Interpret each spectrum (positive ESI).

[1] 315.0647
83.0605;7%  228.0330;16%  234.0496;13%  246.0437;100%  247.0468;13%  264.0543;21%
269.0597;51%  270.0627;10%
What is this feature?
Mass differences fit CH2O2 to 269.0597. Candidate ion formulas, none certain: C12H15N2O6S+ (70% of fragment height). The first would be C12H14N2O6S as [M+H]+. Assuming C12H15N2O6S+: fragment formulas: 269.0597 C11H13N2O4S+, 246.0437 C9H12NO5S+, 228.0330 C9H10NO4S+, 83.0605 C4H7N2+. It comes off at 3.1 min.

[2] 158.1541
56.9653;3%  57.0705;4% [C4H9+]  61.0402;3%  70.0654;2% [C4H8N+ (loss of C5H12O)]  72.0810;39% [C4H10N+ (loss of C5H10O)]  76.0394;5%
90.9767;4%  102.0914;30% [C5H12NO+ (loss of C4H8)]  116.0708;12%  116.1067;13% [C6H14NO+ (loss of C3H6)]  117.0282;2%  118.0862;18%
158.1540;100% [C9H20NO+ precursor]
Which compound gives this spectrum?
Ion C9H20NO+, likely [M+H]+ of C9H19NO; structure open. It comes off at 3.2 min.

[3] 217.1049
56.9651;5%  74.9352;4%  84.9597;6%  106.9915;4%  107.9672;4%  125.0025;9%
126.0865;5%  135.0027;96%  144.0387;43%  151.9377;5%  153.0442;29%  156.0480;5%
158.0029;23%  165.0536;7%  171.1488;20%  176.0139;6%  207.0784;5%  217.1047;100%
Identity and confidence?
Reads as inorganic or metal-containing ion. This scan alone may not settle the call. It comes off at 3.2 min.

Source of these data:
Species: Rattus norvegicus
MS platform: Q Exactive
Preparation in this study: Thermo Q Exactive, C18 reversed-phase UHPLC, positive polarity LC-MS/MS, 5 uL injection.
Study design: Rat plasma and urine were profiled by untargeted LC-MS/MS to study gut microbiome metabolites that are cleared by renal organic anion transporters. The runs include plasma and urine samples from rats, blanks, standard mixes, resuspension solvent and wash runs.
Method: C18 RP-UHPLC, Q Exactive, positive mode
Material: plasma
